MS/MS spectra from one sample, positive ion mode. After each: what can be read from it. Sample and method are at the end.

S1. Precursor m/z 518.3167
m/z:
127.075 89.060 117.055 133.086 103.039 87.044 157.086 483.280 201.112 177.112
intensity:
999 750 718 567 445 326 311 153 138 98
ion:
[C7H11O2+] [C4H9O2+] [C5H9O3+] [C6H13O3+] [C4H7O3+] [C4H7O2+] [C8H13O3+] [C22H43O11+ loss of H2O + NH3] [C10H17O4+] [C8H17O4+]
Result: Ion C22H48NO12+, likely [M+NH4]+ of C22H44O12; structure open. Elutes at 4.9 min.

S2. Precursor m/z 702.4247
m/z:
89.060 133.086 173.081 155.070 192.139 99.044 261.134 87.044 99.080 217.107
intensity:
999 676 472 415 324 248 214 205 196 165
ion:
[C4H9O2+] [C6H13O3+] [C8H13O4+] [C8H11O3+] [C12H18NO+] [C5H7O2+] [C12H21O6+] [C4H7O2+] [C6H11O+] [C10H17O5+]
Result: Tentative composition C32H64NO15+. Elutes at 7.9 min.

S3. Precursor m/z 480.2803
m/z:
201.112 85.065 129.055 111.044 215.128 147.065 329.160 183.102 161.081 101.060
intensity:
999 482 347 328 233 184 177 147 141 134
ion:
[C10H17O4+] [C5H9O+] [C6H9O3+] [C6H7O2+] [C11H19O4+] [C6H11O4+] - [C10H15O3+] [C7H13O4+] [C5H9O2+]
Result: [M+NH4]+ of C22H38O10; a weak lead is O=C(CCCCC(=O)OCCCCOC(=O)CCC(=O)OCCCCO)OCCCCO or something close to it. Elutes at 9.0 min.

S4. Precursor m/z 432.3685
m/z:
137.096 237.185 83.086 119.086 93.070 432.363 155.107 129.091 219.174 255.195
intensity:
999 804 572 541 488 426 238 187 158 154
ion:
[C9H13O+] [C15H25O2+] [C6H11+] [C9H11+] [C7H9+] - [C9H15O2+] [C7H13O2+] [C15H23O+] -
Result: Tentative composition C24H50NO5+. This ion alone may not settle the call. Elutes at 10.8 min.

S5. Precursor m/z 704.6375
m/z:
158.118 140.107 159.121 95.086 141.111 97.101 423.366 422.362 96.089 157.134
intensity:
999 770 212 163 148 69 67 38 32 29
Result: Formula candidates: C45H86NO2S+ (66% of fragment height). If C45H86NO2S+: main product ions: 423.366 C27H51OS+, 158.118 C8H16NO2+, 97.101 C7H13+, 95.086 C7H11+. Elutes at 12.3 min.

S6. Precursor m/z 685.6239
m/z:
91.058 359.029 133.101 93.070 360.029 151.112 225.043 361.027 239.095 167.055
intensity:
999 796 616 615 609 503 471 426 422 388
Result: By mass alone: 151.112 C10H15O+, 133.101 C10H13+, 93.070 C7H9+. Elutes at 12.4 min.

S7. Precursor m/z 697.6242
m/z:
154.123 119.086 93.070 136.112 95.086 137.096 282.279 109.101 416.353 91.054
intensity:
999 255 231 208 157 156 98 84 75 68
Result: Formula candidates: C45H81N2O3+ (92% of fragment height). If right, neutral C45H80N2O3, [M+H]+. If C45H81N2O3+: fragments: 416.353 C27H46NO2+, 282.279 C18H36NO+, 154.123 C9H16NO+, 137.096 C9H13O+, 136.112 C9H14N+, 119.086 C9H11+, 109.101 C8H13+, 95.086 C7H11+, 93.070 C7H9+, 91.054 C7H7+. Elutes at 12.5 min.

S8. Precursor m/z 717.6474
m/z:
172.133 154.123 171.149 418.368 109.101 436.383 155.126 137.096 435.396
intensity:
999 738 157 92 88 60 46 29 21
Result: By mass alone: 172.133 C9H18NO2+, 171.149 C9H19N2O+, 154.123 C9H16NO+, 109.101 C8H13+. Elutes at 13.0 min.

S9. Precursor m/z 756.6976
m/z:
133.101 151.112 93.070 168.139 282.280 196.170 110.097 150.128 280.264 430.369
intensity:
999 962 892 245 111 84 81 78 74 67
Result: Formula candidates: C48H90N3O3+ (93% of fragment height). By mass alone: 168.139 C10H18NO+, 151.112 C10H15O+, 150.128 C10H16N+, 133.101 C10H13+, 110.097 C7H12N+, 93.070 C7H9+. Elutes at 13.1 min.

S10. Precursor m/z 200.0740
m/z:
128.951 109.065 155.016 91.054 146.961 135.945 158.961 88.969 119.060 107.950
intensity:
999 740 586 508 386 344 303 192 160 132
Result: Composition C9H14NO2S+; not identified further. Some main peaks are unassigned, so the spectrum may be mixed. Elutes at 13.6 min.

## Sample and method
Source given for the study: environmental samples
Instrument: Q Exactive
Study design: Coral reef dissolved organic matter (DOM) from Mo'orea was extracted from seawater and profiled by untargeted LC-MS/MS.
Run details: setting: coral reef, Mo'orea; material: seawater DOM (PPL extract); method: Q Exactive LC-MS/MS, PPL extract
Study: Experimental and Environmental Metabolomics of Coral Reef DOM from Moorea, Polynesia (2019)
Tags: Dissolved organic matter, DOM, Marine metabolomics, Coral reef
